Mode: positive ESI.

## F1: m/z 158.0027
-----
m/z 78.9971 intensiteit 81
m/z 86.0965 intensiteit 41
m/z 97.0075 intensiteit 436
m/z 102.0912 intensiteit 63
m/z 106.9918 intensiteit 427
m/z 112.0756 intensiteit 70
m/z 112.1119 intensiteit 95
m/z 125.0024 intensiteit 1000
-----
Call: Unassigned. Observed at 5.6 min.

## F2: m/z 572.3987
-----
m/z 57.0703 intensiteit 170 [C4H9+]
m/z 69.0702 intensiteit 73 [C5H9+]
m/z 71.0856 intensiteit 118 [C5H11+]
m/z 73.0650 intensiteit 335 [C4H9O+]
m/z 79.0543 intensiteit 45 [C6H7+]
m/z 81.0698 intensiteit 102 [C6H9+]
m/z 85.1011 intensiteit 45 [C6H13+]
m/z 87.0441 intensiteit 100 [C4H7O2+]
m/z 89.0597 intensiteit 337 [C4H9O2+]
m/z 93.0697 intensiteit 83 [C7H9+]
m/z 95.0491 intensiteit 414 [C6H7O+]
m/z 95.0855 intensiteit 158 [C7H11+]
m/z 105.0695 intensiteit 70 [C8H9+]
m/z 109.1010 intensiteit 78 [C8H13+]
m/z 117.0697 intensiteit 80 [C9H9+]
m/z 119.0854 intensiteit 80 [C9H11+]
m/z 131.0855 intensiteit 75 [C10H11+]
m/z 131.1064 intensiteit 103 [C7H15O2+]
m/z 133.0854 intensiteit 200
m/z 145.1010 intensiteit 96 [C11H13+]
m/z 155.0101 intensiteit 203
m/z 171.1169 intensiteit 95 [C13H15+]
m/z 171.1379 intensiteit 120 [C10H19O2+]
m/z 185.1534 intensiteit 1000 [C11H21O2+]
m/z 197.1324 intensiteit 86 [C15H17+]
m/z 237.1638 intensiteit 44 [C18H21+]
m/z 255.1736 intensiteit 165 [C18H23O+]
m/z 313.2727 intensiteit 916 [C19H37O3+]
-----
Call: Tentatively CCCCCCCCC(=O)OCCOCCOCCOCCOCCOCCOCCOCCOCCO (C27H54O11, [M+NH4]+). Observed at 5.6 min.
Possible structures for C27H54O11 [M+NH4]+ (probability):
  CCCCCCCCC(=O)OCCOCCOCCOCCOCCOCCOCCOCCOCCO (59%)
  not listed (41%)

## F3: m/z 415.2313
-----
m/z 55.0547 intensiteit 54 [C4H7+]
m/z 67.0545 intensiteit 123 [C5H7+]
m/z 69.0700 intensiteit 70 [C5H9+]
m/z 79.0543 intensiteit 167 [C6H7+]
m/z 81.0699 intensiteit 345 [C6H9+]
m/z 85.0649 intensiteit 45 [C5H9O+]
m/z 89.0596 intensiteit 318 [C4H9O2+]
m/z 91.0541 intensiteit 388 [C7H7+]
m/z 93.0698 intensiteit 355 [C7H9+]
m/z 95.0854 intensiteit 341 [C7H11+]
m/z 105.0698 intensiteit 418 [C8H9+]
m/z 107.0854 intensiteit 237 [C8H11+]
m/z 109.1009 intensiteit 94 [C8H13+]
m/z 119.0854 intensiteit 792 [C9H11+]
m/z 121.1011 intensiteit 130 [C9H13+]
m/z 131.0854 intensiteit 44 [C10H11+]
m/z 133.0862 intensiteit 174
m/z 133.1010 intensiteit 648
m/z 147.1167 intensiteit 328 [C11H15+]
m/z 175.1480 intensiteit 1000 [C13H19+]
m/z 176.1517 intensiteit 56
m/z 235.1696 intensiteit 77 [C15H23O2+ loss of C6H12O6]
m/z 251.2479 intensiteit 51
m/z 355.2451 intensiteit 111
-----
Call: Ion C21H35O8+, likely [M+H]+ of C21H34O8; structure open. Observed at 5.6 min.
Possible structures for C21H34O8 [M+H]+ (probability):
  CC(=O)OC(C)C=CC1=C(C)CC(OC2OC(CO)C(O)C(O)C2O)CC1(C)C (in silico) (11%)
  not listed (89%)

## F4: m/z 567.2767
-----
m/z 79.0544 intensiteit 289 [C6H7+]
m/z 81.0700 intensiteit 427 [C6H9+]
m/z 89.0596 intensiteit 274 [C4H9O2+]
m/z 91.0542 intensiteit 191 [C7H7+]
m/z 93.0699 intensiteit 400 [C7H9+]
m/z 95.0854 intensiteit 383 [C7H11+]
m/z 105.0698 intensiteit 368 [C8H9+]
m/z 107.0854 intensiteit 291 [C8H11+]
m/z 109.1011 intensiteit 181 [C8H13+]
m/z 119.0855 intensiteit 283 [C9H11+]
m/z 121.1010 intensiteit 224 [C9H13+]
m/z 131.0855 intensiteit 322 [C10H11+]
m/z 133.1010 intensiteit 296
m/z 145.1010 intensiteit 448 [C11H13+]
m/z 147.1166 intensiteit 212 [C11H15+]
m/z 157.1014 intensiteit 208 [C12H13+]
m/z 159.1166 intensiteit 209 [C12H15+]
m/z 171.1166 intensiteit 237 [C13H15+]
m/z 173.1323 intensiteit 200 [C13H17+]
m/z 185.1321 intensiteit 254 [C14H17+]
m/z 187.1480 intensiteit 519 [C14H19+]
m/z 245.1889 intensiteit 166 [C17H25O+]
m/z 269.2110 intensiteit 625 [C16H29O3+]
m/z 327.1929 intensiteit 246 [C19H28NaO3+]
m/z 387.2147 intensiteit 422 [C21H32NaO5+ loss of C6H12O6]
m/z 447.2371 intensiteit 523 [C25H35O7+ loss of C2H9NaO4]
m/z 507.2590 intensiteit 690 [C27H39O9+ loss of H5NaO2]
m/z 567.2766 intensiteit 1000 [C27H44NaO11+ (precursor)]
-----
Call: Ion C27H44NaO11+, likely [M+Na]+ of C27H44O11; structure open. This ion alone may not settle the call. Observed at 5.6 min.

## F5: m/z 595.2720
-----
m/z 67.0545 intensiteit 184 [C5H7+]
m/z 73.0287 intensiteit 123 [C3H5O2+]
m/z 79.0543 intensiteit 212 [C6H7+]
m/z 81.0701 intensiteit 257 [C6H9+]
m/z 87.0440 intensiteit 200 [C4H7O2+]
m/z 89.0597 intensiteit 534 [C4H9O2+]
m/z 91.0541 intensiteit 164 [C7H7+]
m/z 93.0698 intensiteit 201 [C7H9+]
m/z 95.0855 intensiteit 186 [C7H11+]
m/z 105.0699 intensiteit 190 [C8H9+]
m/z 107.0853 intensiteit 164 [C8H11+]
m/z 119.0855 intensiteit 192 [C9H11+]
m/z 121.1009 intensiteit 158 [C9H13+]
m/z 131.0856 intensiteit 164 [C10H11+]
m/z 133.0859 intensiteit 344
m/z 133.1010 intensiteit 198
m/z 145.1012 intensiteit 201 [C11H13+]
m/z 147.1166 intensiteit 126 [C11H15+]
m/z 159.1168 intensiteit 187 [C12H15+]
m/z 269.2097 intensiteit 162 [C14H30NaO3+]
m/z 283.0181 intensiteit 168
m/z 313.2727 intensiteit 203 [C19H37O3+]
m/z 321.2410 intensiteit 119
m/z 355.1873 intensiteit 196 [C20H28NaO4+]
m/z 415.2099 intensiteit 427 [C22H32NaO6+ loss of C6H12O6]
m/z 475.2279 intensiteit 349 [C24H36NaO8+ loss of C4H8O4]
m/z 535.2494 intensiteit 333 [C26H40NaO10+ loss of C2H4O2]
m/z 595.2722 intensiteit 1000 [C28H44NaO12+ (precursor)]
-----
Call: Tentative composition C28H44NaO12+. This ion alone may not settle the call. Observed at 5.6 min.

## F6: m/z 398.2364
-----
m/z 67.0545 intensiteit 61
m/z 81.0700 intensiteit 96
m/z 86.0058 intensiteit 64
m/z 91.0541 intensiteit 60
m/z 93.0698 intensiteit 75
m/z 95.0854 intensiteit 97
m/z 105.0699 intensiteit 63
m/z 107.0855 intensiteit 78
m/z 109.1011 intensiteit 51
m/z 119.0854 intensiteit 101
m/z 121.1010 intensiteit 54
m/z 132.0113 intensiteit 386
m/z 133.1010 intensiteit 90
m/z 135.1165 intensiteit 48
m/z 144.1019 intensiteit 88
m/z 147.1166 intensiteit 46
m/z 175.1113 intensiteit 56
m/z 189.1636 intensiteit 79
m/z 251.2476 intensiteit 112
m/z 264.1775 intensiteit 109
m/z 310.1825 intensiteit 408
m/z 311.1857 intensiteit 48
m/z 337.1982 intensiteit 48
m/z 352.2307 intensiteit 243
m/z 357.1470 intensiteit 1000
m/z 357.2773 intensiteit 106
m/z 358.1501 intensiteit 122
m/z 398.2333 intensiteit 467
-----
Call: Tentative composition C21H36NO4S+. Observed at 5.6 min.

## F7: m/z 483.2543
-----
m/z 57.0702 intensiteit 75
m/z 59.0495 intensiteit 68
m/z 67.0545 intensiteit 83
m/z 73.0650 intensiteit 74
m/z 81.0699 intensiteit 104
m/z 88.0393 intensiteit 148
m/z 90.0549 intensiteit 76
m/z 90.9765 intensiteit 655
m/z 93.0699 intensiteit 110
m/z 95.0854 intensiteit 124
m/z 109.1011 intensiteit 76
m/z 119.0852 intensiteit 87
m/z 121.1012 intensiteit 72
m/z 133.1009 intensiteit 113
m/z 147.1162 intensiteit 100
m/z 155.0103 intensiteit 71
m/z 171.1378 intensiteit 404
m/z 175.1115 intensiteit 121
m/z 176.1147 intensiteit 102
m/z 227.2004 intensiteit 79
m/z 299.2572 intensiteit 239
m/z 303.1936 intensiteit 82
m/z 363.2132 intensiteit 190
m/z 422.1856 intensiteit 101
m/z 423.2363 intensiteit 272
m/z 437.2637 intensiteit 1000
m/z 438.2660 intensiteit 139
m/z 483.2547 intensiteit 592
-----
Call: Small ions: 171.1378 C10H19O2+, 147.1162 C11H15+, 121.1012 C9H13+, 119.0852 C9H11+, 109.1011 C8H13+, 95.0854 C7H11+, 93.0699 C7H9+, 90.0549 C3H8NO2+, 88.0393 C3H6NO2+, 81.0699 C6H9+, 73.0650 C4H9O+, 67.0545 C5H7+, 59.0495 C3H7O+, 57.0702 C4H9+. Observed at 5.6 min.

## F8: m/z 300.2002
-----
m/z 57.0702 intensiteit 42 [C4H9+]
m/z 81.0700 intensiteit 88 [C6H9+]
m/z 84.9597 intensiteit 599
m/z 89.0597 intensiteit 1000 [C4H9O2+]
m/z 95.0854 intensiteit 65 [C7H11+]
m/z 102.9702 intensiteit 115
m/z 109.1010 intensiteit 46 [C8H13+ loss of C4H17NO7]
m/z 120.9807 intensiteit 43
m/z 133.0858 intensiteit 575
m/z 177.1119 intensiteit 170
m/z 245.0607 intensiteit 83
m/z 254.0660 intensiteit 187
m/z 263.0707 intensiteit 112
m/z 283.1746 intensiteit 382 [C12H27O7+ loss of NH3]
-----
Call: [M+NH4]+ of C12H26O7, probably Hexaethylene glycol, OCCOCCOCCOCCOCCOCCO. This scan alone may not settle the call. Observed at 5.6 min.
Possible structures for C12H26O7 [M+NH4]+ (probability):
  Hexaethylene glycol, OCCOCCOCCOCCOCCOCCO (74%)
  not listed (26%)

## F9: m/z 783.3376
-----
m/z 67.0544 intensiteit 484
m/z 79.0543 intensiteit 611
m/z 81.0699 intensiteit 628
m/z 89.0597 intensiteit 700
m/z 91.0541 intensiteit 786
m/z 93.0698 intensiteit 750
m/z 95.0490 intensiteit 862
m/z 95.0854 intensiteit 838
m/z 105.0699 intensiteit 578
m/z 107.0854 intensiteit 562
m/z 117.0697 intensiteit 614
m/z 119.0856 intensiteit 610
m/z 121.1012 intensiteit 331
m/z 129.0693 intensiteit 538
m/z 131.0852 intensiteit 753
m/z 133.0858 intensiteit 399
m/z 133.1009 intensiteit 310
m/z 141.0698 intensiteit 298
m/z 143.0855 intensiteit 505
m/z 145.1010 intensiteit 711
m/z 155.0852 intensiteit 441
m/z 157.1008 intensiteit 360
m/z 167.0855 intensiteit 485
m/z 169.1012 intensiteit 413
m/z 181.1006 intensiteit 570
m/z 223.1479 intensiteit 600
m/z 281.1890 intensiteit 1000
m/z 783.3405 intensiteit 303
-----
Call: Small ions: 169.1012 C13H13+, 157.1008 C12H13+, 155.0852 C12H11+, 145.1010 C11H13+, 143.0855 C11H11+, 141.0698 C11H9+, 131.0852 C10H11+, 129.0693 C10H9+, 121.1012 C9H13+, 119.0856 C9H11+, 117.0697 C9H9+, 107.0854 C8H11+, 105.0699 C8H9+, 95.0854 C7H11+, 95.0490 C6H7O+, 93.0698 C7H9+, 91.0541 C7H7+, 89.0597 C4H9O2+, 81.0699 C6H9+, 79.0543 C6H7+, 67.0544 C5H7+. Possible markers: 91.0541 (benzyl or tropylium), 89.0597 (polyethylene glycol unit). Observed at 5.6 min.

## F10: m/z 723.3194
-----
m/z 67.0545 intensiteit 424 [C5H7+]
m/z 79.0543 intensiteit 401 [C6H7+]
m/z 81.0698 intensiteit 457 [C6H9+]
m/z 87.0440 intensiteit 290 [C4H7O2+]
m/z 89.0597 intensiteit 635 [C4H9O2+]
m/z 91.0541 intensiteit 482 [C7H7+]
m/z 93.0699 intensiteit 417 [C7H9+]
m/z 95.0490 intensiteit 528 [C6H7O+]
m/z 95.0854 intensiteit 1000 [C7H11+]
m/z 105.0698 intensiteit 552 [C8H9+]
m/z 107.0852 intensiteit 389 [C8H11+]
m/z 117.0698 intensiteit 623 [C9H9+]
m/z 119.0855 intensiteit 468 [C9H11+]
m/z 129.0697 intensiteit 498 [C10H9+]
m/z 131.0853 intensiteit 672 [C10H11+]
m/z 141.0697 intensiteit 315 [C11H9+]
m/z 143.0854 intensiteit 385 [C11H11+]
m/z 145.1010 intensiteit 580 [C11H13+]
m/z 155.0852 intensiteit 467 [C12H11+]
m/z 157.1013 intensiteit 384 [C12H13+]
m/z 159.1167 intensiteit 344 [C12H15+]
m/z 169.1011 intensiteit 522 [C13H13+]
m/z 171.1166 intensiteit 378 [C13H15+]
m/z 183.1159 intensiteit 302 [C14H15+]
m/z 197.1320 intensiteit 588 [C15H17+]
m/z 223.1478 intensiteit 323 [C17H19+]
m/z 281.1893 intensiteit 893 [C20H25O+]
m/z 663.3010 intensiteit 382
-----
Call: Ion C34H52NaO15+, likely [M+Na]+ of C34H52O15; structure open. This ion alone may not settle the call. Observed at 5.6 min.

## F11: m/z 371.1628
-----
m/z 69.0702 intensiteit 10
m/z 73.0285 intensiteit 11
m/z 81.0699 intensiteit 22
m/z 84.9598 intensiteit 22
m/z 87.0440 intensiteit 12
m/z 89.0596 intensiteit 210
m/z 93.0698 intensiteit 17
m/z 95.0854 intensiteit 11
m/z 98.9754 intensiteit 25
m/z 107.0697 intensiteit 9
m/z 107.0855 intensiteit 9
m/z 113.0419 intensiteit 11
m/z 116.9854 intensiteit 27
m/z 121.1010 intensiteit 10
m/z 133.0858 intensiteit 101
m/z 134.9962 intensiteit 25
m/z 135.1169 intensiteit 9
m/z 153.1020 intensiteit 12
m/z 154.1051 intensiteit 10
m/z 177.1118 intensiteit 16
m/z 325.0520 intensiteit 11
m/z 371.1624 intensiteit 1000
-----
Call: Small ions: 153.1020 C8H13N2O+, 95.0854 C7H11+, 93.0698 C7H9+, 89.0596 C4H9O2+, 87.0440 C4H7O2+, 81.0699 C6H9+, 73.0285 C3H5O2+. Possible markers: 89.0596 (polyethylene glycol unit). Observed at 5.6 min.

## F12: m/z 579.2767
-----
m/z 67.0545 intensiteit 113 [C5H7+]
m/z 79.0543 intensiteit 187 [C6H7+]
m/z 81.0699 intensiteit 212 [C6H9+]
m/z 89.0596 intensiteit 167 [C4H9O2+]
m/z 91.0541 intensiteit 208 [C7H7+]
m/z 93.0698 intensiteit 228 [C7H9+]
m/z 95.0854 intensiteit 198 [C7H11+]
m/z 105.0698 intensiteit 219 [C8H9+]
m/z 107.0853 intensiteit 187 [C8H11+]
m/z 117.0697 intensiteit 174 [C9H9+]
m/z 119.0854 intensiteit 282 [C9H11+]
m/z 121.1010 intensiteit 163 [C9H13+]
m/z 131.0854 intensiteit 325 [C10H11+]
m/z 133.1010 intensiteit 234
m/z 143.0855 intensiteit 113 [C11H11+]
m/z 145.1011 intensiteit 270 [C11H13+]
m/z 147.1167 intensiteit 168 [C11H15+]
m/z 157.1011 intensiteit 180 [C12H13+]
m/z 159.1168 intensiteit 172 [C12H15+]
m/z 173.1324 intensiteit 268 [C13H17+]
m/z 199.1479 intensiteit 205 [C15H19+]
m/z 201.1636 intensiteit 161 [C15H21+]
m/z 267.1226 intensiteit 106 [C14H19O5+]
m/z 339.1927 intensiteit 332 [C20H28NaO3+]
m/z 399.2141 intensiteit 423 [C22H32NaO5+ loss of C6H12O6]
m/z 459.2346 intensiteit 466 [C24H36NaO7+ loss of C4H8O4]
m/z 519.2560 intensiteit 627 [C26H40NaO9+ loss of C2H4O2]
m/z 579.2768 intensiteit 1000 [C28H44NaO11+ (precursor)]
-----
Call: Tentative composition C28H44NaO11+. Observed at 5.6 min.

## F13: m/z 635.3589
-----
m/z 81.0699 intensiteit 156 [C6H9+]
m/z 89.0596 intensiteit 141 [C4H9O2+]
m/z 91.0542 intensiteit 144 [C7H7+]
m/z 93.0699 intensiteit 151 [C7H9+]
m/z 95.0490 intensiteit 352 [C6H7O+]
m/z 95.0855 intensiteit 169 [C7H11+]
m/z 105.0698 intensiteit 186 [C8H9+]
m/z 117.0696 intensiteit 160 [C9H9+]
m/z 119.0854 intensiteit 206 [C9H11+]
m/z 129.0698 intensiteit 157 [C10H9+]
m/z 131.0854 intensiteit 300 [C10H11+]
m/z 133.1010 intensiteit 168
m/z 143.0854 intensiteit 316 [C11H11+]
m/z 145.1011 intensiteit 240 [C11H13+]
m/z 147.1168 intensiteit 146 [C11H15+]
m/z 157.1010 intensiteit 334 [C12H13+]
m/z 159.1169 intensiteit 158 [C12H15+]
m/z 171.1167 intensiteit 147 [C13H15+]
m/z 173.1320 intensiteit 141 [C13H17+]
m/z 183.1165 intensiteit 144 [C14H15+]
m/z 199.1479 intensiteit 1000 [C15H19+]
m/z 200.1512 intensiteit 127
m/z 239.1794 intensiteit 155 [C18H23+]
m/z 257.1895 intensiteit 464 [C18H25O+]
m/z 258.1929 intensiteit 138
m/z 259.1689 intensiteit 177 [C17H23O2+]
m/z 317.2115 intensiteit 171 [C20H29O3+]
m/z 635.3613 intensiteit 438 [C29H56NaO13+ (precursor)]
-----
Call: Ion C29H56NaO13+, likely [M+Na]+ of C29H56O13; structure open. This ion alone may not settle the call. Observed at 5.6 min.

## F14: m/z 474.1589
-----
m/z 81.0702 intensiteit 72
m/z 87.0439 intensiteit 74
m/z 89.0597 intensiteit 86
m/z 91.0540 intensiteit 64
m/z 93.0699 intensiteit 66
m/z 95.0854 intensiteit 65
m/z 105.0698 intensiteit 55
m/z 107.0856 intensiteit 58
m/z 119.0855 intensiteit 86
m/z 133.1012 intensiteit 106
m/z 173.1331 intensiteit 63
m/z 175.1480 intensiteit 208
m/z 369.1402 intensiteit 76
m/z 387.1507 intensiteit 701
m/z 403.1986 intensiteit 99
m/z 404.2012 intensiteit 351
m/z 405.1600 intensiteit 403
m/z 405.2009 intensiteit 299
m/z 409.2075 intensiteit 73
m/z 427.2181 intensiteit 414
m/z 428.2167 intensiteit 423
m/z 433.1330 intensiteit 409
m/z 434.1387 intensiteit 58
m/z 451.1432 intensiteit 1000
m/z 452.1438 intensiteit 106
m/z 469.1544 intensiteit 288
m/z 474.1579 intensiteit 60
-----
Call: Small ions: 173.1331 C13H17+, 119.0855 C9H11+, 107.0856 C8H11+, 105.0698 C8H9+, 95.0854 C7H11+, 93.0699 C7H9+, 91.0540 C7H7+, 89.0597 C4H9O2+, 87.0439 C4H7O2+, 81.0702 C6H9+. Observed at 5.7 min.

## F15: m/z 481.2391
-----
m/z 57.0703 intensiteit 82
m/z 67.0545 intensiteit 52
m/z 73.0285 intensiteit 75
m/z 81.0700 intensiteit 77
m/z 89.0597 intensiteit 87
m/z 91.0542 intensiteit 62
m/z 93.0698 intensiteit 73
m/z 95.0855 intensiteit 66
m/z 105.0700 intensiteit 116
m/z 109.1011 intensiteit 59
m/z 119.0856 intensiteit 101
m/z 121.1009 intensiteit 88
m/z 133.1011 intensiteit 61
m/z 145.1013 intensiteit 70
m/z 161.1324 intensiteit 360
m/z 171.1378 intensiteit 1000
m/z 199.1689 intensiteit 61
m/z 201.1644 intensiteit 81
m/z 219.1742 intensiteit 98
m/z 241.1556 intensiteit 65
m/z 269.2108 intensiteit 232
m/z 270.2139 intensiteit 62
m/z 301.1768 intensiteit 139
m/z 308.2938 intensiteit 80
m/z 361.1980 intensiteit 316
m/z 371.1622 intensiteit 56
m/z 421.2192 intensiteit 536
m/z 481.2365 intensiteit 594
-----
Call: Losses from the precursor: C2H4O2 to 421.2192, C6H12O6 to 301.1768. Small ions: 171.1378 C10H19O2+, 161.1324 C12H17+, 145.1013 C11H13+, 121.1009 C9H13+, 119.0856 C9H11+, 109.1011 C8H13+, 105.0700 C8H9+, 95.0855 C7H11+, 93.0698 C7H9+, 91.0542 C7H7+, 89.0597 C4H9O2+, 81.0700 C6H9+, 73.0285 C3H5O2+, 67.0545 C5H7+, 57.0703 C4H9+. Candidate ion formulas, none certain: C20H37N2O11+ (score 0.38, explains 93%); C23H38NaO9+ (score 0.21, explains 96%). Observed at 5.7 min.

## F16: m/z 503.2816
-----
m/z 81.0699 intensiteit 35 [C6H9+]
m/z 89.0597 intensiteit 45 [C4H9O2+]
m/z 91.0540 intensiteit 21 [C7H7+]
m/z 93.0697 intensiteit 30 [C7H9+]
m/z 95.0853 intensiteit 40 [C7H11+]
m/z 105.0697 intensiteit 39 [C8H9+]
m/z 107.0854 intensiteit 27 [C8H11+]
m/z 119.0854 intensiteit 34 [C9H11+]
m/z 121.1009 intensiteit 24 [C9H13+]
m/z 131.0854 intensiteit 37 [C10H11+]
m/z 133.0860 intensiteit 20
m/z 133.1012 intensiteit 34
m/z 145.1011 intensiteit 40 [C11H13+]
m/z 147.1165 intensiteit 50 [C11H15+]
m/z 159.1168 intensiteit 30 [C12H15+]
m/z 187.1478 intensiteit 105 [C14H19+]
m/z 211.1481 intensiteit 23 [C16H19+]
m/z 229.1585 intensiteit 32 [C16H21O+]
m/z 247.1689 intensiteit 140 [C16H23O2+]
m/z 307.1895 intensiteit 25
m/z 397.1153 intensiteit 20
m/z 417.1388 intensiteit 43
m/z 422.1445 intensiteit 19
m/z 433.1931 intensiteit 31
m/z 435.1495 intensiteit 42
m/z 440.1548 intensiteit 114
m/z 458.1652 intensiteit 21
m/z 503.2820 intensiteit 1000 [C23H44NaO10+ (precursor)]
-----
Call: Ion C23H44NaO10+, likely [M+Na]+ of C23H44O10; structure open. This ion alone may not settle the call. Observed at 5.7 min.

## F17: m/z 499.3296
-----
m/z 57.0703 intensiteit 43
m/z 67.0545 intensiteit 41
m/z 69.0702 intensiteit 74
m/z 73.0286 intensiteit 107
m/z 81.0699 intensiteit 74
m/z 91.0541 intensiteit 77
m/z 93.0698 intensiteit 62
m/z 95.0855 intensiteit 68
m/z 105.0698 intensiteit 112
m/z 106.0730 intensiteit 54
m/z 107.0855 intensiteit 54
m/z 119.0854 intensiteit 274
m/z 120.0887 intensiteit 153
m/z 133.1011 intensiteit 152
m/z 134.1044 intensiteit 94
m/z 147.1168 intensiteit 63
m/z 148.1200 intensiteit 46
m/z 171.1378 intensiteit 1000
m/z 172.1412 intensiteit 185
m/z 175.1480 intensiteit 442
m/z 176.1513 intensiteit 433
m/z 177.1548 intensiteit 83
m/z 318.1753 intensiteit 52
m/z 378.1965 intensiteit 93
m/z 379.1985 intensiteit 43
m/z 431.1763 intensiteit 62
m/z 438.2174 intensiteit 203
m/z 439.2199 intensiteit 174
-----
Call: Tentative composition C23H48NO10+. What was isolated is the M+1 isotope of that ion. Observed at 5.7 min.

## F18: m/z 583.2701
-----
m/z 67.0545 intensiteit 161 [C5H7+]
m/z 79.0543 intensiteit 184 [C6H7+]
m/z 81.0699 intensiteit 228 [C6H9+]
m/z 87.0440 intensiteit 125 [C4H7O2+]
m/z 89.0596 intensiteit 145 [C4H9O2+]
m/z 91.0541 intensiteit 232 [C7H7+]
m/z 93.0698 intensiteit 324 [C7H9+]
m/z 95.0854 intensiteit 275 [C7H11+]
m/z 105.0697 intensiteit 297 [C8H9+]
m/z 107.0854 intensiteit 260 [C8H11+]
m/z 117.0698 intensiteit 219 [C9H9+]
m/z 119.0853 intensiteit 348 [C9H11+]
m/z 121.1010 intensiteit 227 [C9H13+]
m/z 131.0853 intensiteit 391 [C10H11+]
m/z 133.1009 intensiteit 237
m/z 145.1010 intensiteit 589 [C11H13+]
m/z 147.1165 intensiteit 220 [C11H15+]
m/z 159.1166 intensiteit 431 [C12H15+]
m/z 171.1375 intensiteit 195 [C10H19O2+]
m/z 173.1324 intensiteit 223 [C13H17+]
m/z 201.1634 intensiteit 1000 [C15H21+]
m/z 261.1845 intensiteit 116 [C17H25O2+]
m/z 283.1661 intensiteit 132 [C17H24NaO2+]
m/z 343.1878 intensiteit 426 [C19H28NaO4+]
m/z 403.2075 intensiteit 571 [C21H32NaO6+ loss of C6H12O6]
m/z 463.2272 intensiteit 475
m/z 523.2490 intensiteit 683 [C25H40NaO10+ loss of C2H4O2]
m/z 583.2702 intensiteit 834 [C27H44NaO12+ (precursor)]
-----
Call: Ion C27H44NaO12+, likely [M+Na]+ of C27H44O12; structure open. This ion alone may not settle the call. Observed at 5.7 min.

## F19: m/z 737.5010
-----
m/z 59.0495 intensiteit 16 [C3H7O+]
m/z 67.0545 intensiteit 50 [C5H7+]
m/z 73.0286 intensiteit 42 [C3H5O2+]
m/z 79.0541 intensiteit 13 [C6H7+]
m/z 81.0699 intensiteit 46 [C6H9+]
m/z 83.0492 intensiteit 17 [C5H7O+]
m/z 85.0650 intensiteit 25 [C5H9O+]
m/z 87.0441 intensiteit 71 [C4H7O2+]
m/z 89.0597 intensiteit 156 [C4H9O2+]
m/z 91.0543 intensiteit 44 [C7H7+]
m/z 95.0854 intensiteit 25 [C7H11+]
m/z 105.0699 intensiteit 42 [C8H9+]
m/z 107.0855 intensiteit 19 [C8H11+]
m/z 119.0854 intensiteit 14 [C9H11+]
m/z 121.1010 intensiteit 18 [C9H13+]
m/z 132.0887 intensiteit 17
m/z 133.0860 intensiteit 83
m/z 133.1009 intensiteit 23
m/z 145.1012 intensiteit 52 [C11H13+]
m/z 171.1167 intensiteit 17 [C13H15+]
m/z 225.1638 intensiteit 18 [C17H21+]
m/z 371.1624 intensiteit 323
m/z 371.2088 intensiteit 15
m/z 448.3474 intensiteit 14
m/z 548.3448 intensiteit 13
m/z 601.2731 intensiteit 14
m/z 678.8616 intensiteit 14
m/z 737.5029 intensiteit 1000 [C36H74NaO13+ (precursor)]
-----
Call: Tentative composition C36H74NaO13+. This ion alone may not settle the call. Observed at 5.7 min.

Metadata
Species: Homo sapiens
Instrument: Q Exactive
Study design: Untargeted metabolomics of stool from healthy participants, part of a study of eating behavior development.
Extract: ethanol-water (9:1)
Material: stool
Method: C18 RP-UHPLC, Q Exactive, positive mode
Clinical group: healthy
Title: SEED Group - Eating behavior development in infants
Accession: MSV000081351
